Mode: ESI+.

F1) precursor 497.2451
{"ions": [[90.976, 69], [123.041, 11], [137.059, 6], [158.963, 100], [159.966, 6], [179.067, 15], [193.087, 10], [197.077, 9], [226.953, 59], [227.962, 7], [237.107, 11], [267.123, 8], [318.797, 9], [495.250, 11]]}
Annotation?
Reads as magnesium adduct ion (MgC18H39N3O11+). (p = 0.54). Observed at 749 s.

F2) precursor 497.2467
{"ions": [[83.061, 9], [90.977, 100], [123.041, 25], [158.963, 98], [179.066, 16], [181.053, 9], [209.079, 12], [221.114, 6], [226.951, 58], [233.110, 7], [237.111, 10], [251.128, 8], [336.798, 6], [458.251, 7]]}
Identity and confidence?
Reads as magnesium adduct ion (MgC18H39N3O11+). (p = 0.54). Observed at 750 s.

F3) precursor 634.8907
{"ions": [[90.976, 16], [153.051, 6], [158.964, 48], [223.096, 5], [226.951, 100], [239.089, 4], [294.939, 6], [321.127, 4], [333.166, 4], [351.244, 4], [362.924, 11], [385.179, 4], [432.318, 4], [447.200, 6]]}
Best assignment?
Reads as inorganic or metal-containing ion. (p = 0.80). Observed at 754 s.

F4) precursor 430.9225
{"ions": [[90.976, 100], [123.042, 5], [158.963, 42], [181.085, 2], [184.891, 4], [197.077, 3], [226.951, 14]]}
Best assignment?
Reads as inorganic or metal-containing ion. (p = 0.80). Observed at 756 s.

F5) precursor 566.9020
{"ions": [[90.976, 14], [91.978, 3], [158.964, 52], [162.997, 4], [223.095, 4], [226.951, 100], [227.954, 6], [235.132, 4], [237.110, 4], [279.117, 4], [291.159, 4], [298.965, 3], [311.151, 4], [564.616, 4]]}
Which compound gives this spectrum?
Reads as inorganic or metal-containing ion. (p = 0.80). Observed at 758 s.

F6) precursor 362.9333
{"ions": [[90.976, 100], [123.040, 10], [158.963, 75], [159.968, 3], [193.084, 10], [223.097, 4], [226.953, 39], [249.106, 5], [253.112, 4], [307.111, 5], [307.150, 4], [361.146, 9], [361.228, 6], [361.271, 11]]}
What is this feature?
Reads as inorganic or metal-containing ion. (p = 0.80). Observed at 773 s.

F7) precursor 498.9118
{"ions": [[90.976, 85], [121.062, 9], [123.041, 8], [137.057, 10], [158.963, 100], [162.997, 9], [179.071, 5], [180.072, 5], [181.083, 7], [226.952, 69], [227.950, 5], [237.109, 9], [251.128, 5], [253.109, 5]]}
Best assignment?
Reads as inorganic or metal-containing ion. (p = 0.80). Observed at 775 s.

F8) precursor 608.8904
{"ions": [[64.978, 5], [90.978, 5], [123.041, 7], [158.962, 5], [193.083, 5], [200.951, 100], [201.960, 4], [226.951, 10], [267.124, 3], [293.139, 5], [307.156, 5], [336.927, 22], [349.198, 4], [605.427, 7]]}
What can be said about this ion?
Reads as inorganic or metal-containing ion. (p = 0.80). Observed at 780 s.

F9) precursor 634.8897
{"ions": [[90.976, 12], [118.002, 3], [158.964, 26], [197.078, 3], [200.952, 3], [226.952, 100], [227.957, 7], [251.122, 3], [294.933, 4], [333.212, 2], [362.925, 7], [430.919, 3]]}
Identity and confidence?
Reads as inorganic or metal-containing ion. (p = 0.80). Observed at 785 s.

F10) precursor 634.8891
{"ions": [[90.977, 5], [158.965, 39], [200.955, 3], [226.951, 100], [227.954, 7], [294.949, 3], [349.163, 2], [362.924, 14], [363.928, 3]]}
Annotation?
Reads as inorganic or metal-containing ion. (p = 0.80). Observed at 786 s.

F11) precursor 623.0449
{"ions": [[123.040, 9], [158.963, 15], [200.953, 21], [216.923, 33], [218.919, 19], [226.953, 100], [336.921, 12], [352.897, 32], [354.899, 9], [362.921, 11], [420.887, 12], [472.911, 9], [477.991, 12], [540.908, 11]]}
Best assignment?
Reads as inorganic or metal-containing ion. A better scan would help confirm this. (p = 0.73). Observed at 788 s.

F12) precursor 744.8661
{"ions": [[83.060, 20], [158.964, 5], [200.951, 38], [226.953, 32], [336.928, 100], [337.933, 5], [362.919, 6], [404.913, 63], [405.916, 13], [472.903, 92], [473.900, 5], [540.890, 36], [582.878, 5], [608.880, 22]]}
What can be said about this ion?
Reads as salt cluster ion (C9H11N2O22Na9K+). (p = 0.53). Observed at 789 s.

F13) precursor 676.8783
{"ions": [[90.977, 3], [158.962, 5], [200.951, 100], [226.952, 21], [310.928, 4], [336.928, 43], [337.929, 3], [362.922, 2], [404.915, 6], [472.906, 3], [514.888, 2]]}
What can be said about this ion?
Reads as inorganic or metal-containing ion. (p = 0.80). Observed at 789 s.

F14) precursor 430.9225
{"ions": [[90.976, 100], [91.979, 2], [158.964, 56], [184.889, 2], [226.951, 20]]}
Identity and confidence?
Reads as inorganic or metal-containing ion. (p = 0.80). Observed at 790 s.

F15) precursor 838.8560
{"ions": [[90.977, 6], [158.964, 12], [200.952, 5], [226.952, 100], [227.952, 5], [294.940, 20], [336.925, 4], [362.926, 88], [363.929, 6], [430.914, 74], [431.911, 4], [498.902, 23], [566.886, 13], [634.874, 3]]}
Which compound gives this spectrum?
Reads as salt cluster ion (C12H8O20F6Na11+). (p = 0.89). Observed at 790 s.

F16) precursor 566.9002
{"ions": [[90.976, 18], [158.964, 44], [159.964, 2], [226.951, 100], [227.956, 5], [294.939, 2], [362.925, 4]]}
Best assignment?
Reads as inorganic or metal-containing ion. (p = 0.80). Observed at 790 s.

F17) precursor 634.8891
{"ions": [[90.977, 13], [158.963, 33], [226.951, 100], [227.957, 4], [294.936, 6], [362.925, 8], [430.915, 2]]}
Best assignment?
Reads as inorganic or metal-containing ion. (p = 0.80). Observed at 791 s.

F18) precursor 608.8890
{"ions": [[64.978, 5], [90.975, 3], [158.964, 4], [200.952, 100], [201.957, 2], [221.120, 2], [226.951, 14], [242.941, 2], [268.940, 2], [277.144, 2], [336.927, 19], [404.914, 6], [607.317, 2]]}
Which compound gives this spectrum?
Reads as inorganic or metal-containing ion. (p = 0.80). Observed at 793 s.

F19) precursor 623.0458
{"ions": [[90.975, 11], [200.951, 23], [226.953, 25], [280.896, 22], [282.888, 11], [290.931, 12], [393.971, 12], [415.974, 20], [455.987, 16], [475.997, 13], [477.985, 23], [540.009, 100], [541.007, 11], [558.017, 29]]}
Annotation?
Reads as inorganic or metal-containing ion. (p = 0.80). Observed at 795 s.

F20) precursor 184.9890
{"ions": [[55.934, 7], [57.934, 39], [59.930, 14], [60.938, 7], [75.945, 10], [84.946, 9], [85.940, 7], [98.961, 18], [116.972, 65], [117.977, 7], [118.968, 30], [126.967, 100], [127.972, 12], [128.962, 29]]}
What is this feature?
Reads as inorganic or metal-containing ion. (p = 0.80). Observed at 797 s.

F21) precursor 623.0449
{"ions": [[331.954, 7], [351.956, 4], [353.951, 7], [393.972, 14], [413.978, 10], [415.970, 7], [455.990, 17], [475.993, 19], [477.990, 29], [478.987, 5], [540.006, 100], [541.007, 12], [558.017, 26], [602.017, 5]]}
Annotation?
Reads as inorganic or metal-containing ion. A better scan would help confirm this. (p = 0.72). Observed at 803 s.

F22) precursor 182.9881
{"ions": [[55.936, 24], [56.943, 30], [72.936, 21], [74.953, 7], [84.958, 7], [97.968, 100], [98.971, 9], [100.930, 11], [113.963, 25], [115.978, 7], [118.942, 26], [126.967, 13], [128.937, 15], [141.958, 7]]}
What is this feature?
Reads as inorganic or metal-containing ion. (p = 0.80). Observed at 805 s.

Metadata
Species: Homo sapiens
MS platform: maXis
Material: feces
Clinical group: Crohn's disease
Title: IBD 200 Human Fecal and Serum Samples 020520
Tags: human, fecal, IBD
Accession: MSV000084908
